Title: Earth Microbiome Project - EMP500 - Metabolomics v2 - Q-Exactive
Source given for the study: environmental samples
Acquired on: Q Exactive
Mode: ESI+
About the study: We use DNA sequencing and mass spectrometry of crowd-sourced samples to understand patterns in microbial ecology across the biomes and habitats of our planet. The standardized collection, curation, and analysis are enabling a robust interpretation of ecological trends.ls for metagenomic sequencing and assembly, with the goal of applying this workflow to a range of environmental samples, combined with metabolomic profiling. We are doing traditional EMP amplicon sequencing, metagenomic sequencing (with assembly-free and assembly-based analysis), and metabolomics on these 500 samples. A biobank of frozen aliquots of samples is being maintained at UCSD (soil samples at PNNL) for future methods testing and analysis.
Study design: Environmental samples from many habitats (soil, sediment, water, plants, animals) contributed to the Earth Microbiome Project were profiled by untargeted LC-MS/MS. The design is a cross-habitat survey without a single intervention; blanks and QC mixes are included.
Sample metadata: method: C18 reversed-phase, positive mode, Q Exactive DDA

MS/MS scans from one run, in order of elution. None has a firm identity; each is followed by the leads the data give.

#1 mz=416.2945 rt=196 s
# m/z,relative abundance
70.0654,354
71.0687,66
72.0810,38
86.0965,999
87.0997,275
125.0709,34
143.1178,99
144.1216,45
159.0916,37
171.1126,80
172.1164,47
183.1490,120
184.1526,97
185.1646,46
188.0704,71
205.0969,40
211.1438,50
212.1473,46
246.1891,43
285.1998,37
C20H39N4O5+; most likely C20H38N4O5 as [M+H]+. No structure assigned. The selected precursor is its M+1 isotope peak.

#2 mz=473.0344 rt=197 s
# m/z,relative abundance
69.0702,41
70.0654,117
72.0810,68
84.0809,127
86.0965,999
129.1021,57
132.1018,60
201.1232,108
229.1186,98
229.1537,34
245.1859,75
By mass alone: 132.1018 C6H14NO2+, 129.1021 C6H13N2O+, 86.0965 C5H12N+, 84.0809 C5H10N+, 72.0810 C4H10N+, 70.0654 C4H8N+. Commonly read as 86.0965 (leucine or isoleucine immonium), though other structures fit. No confident formula. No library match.

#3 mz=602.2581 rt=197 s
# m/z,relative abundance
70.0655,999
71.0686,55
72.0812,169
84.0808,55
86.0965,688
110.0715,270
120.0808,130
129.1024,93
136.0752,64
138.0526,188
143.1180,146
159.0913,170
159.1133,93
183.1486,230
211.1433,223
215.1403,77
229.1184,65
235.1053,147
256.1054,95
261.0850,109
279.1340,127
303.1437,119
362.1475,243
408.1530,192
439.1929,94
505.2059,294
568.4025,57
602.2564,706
By mass alone: 159.1133 C7H15N2O2+, 159.0913 C10H11N2+, 143.1180 C7H15N2O+, 129.1024 C6H13N2O+, 120.0808 C8H10N+, 110.0715 C5H8N3+, 86.0965 C5H12N+, 84.0808 C5H10N+, 72.0812 C4H10N+, 70.0655 C4H8N+. Commonly read as 159.0913 (tryptophan immonium), 110.0715 (histidine immonium), 86.0965 (leucine or isoleucine immonium), though other structures fit. No confident formula. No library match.

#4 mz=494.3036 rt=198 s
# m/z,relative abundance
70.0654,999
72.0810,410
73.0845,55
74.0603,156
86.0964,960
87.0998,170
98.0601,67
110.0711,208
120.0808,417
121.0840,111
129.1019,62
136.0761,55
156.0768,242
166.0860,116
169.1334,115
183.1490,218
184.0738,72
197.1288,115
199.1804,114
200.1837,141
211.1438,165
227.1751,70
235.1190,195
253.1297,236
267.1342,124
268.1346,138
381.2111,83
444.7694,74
By mass alone: 169.1334 C9H17N2O+, 156.0768 C6H10N3O2+, 136.0761 C8H10NO+, 129.1019 C6H13N2O+, 120.0808 C8H10N+, 110.0711 C5H8N3+, 98.0601 C5H8NO+, 86.0964 C5H12N+, 74.0603 C3H8NO+, 72.0810 C4H10N+, 70.0654 C4H8N+. Commonly read as 120.0808 (phenylalanine immonium), 110.0711 (histidine immonium), 70.0654 (proline immonium), though other structures fit. No confident formula. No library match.

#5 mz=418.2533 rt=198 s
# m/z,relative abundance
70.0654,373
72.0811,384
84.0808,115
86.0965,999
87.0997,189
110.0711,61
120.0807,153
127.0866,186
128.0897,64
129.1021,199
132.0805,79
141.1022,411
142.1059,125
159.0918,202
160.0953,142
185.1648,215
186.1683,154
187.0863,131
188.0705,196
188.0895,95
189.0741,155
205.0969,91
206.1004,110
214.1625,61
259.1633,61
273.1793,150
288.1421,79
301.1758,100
C22H33N4O4+; most likely C22H32N4O4 as [M+H]+. No structure assigned. The selected precursor is its M+1 isotope peak.

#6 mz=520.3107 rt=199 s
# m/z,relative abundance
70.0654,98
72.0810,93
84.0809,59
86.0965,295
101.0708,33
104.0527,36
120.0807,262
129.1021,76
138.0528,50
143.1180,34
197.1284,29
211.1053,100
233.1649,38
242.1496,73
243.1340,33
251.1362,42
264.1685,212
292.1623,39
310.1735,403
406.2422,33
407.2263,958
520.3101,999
By mass alone: 129.1021 C6H13N2O+, 120.0807 C8H10N+, 86.0965 C5H12N+, 84.0809 C5H10N+, 72.0810 C4H10N+, 70.0654 C4H8N+. Commonly read as 120.0807 (phenylalanine immonium), though other structures fit. No confident formula. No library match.

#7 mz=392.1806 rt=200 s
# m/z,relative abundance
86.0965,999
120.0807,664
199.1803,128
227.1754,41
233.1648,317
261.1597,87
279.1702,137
Likely H-trp-trp-oh, NC(Cc1c[nH]c2ccccc12)C(=O)NC(Cc1c[nH]c2ccccc12)C(=O)O or a close isomer (C22H22N4O3, [M+H]+). The selected precursor is its M+1 isotope peak.

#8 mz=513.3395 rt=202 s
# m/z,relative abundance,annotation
70.0654,999,C4H8N+
72.0810,132,C4H10N+
84.0445,33,
84.0809,257,C5H10N+
86.0965,815,C5H12N+
87.0999,46,
110.0713,116,C5H8N3+
116.0706,109,C5H10NO2+
120.0808,347,C8H10N+
127.0865,85,C6H11N2O+
129.1022,573,C6H13N2O+
130.0647,31,
136.0757,143,C8H10NO+
143.1186,49,C7H15N2O+
147.1132,51,C6H15N2O2+
155.0814,693,C7H11N2O2+
157.1333,53,C8H17N2O+
183.1495,58,C10H19N2O+
229.1552,65,C11H21N2O3+
233.1277,77,C13H17N2O2+
240.1715,55,
246.1812,178,C11H24N3O3+
268.1663,157,C13H22N3O3+
302.1495,73,
396.2609,56,C19H34N5O4+
414.2701,46,C19H36N5O5+ loss of C5H9NO
513.3384,257,precursor
C24H45N6O6+; most likely C24H44N6O6 as [M+H]+. No structure assigned.
Candidates for C24H44N6O6 [M+H]+, with the chance of each: CC(C)CC(NC(=O)CNC(=O)C1CCCN1C(=O)C(N)C(C)C)C(=O)NC(CCCCN)C(=O)O 15% | something else 85%
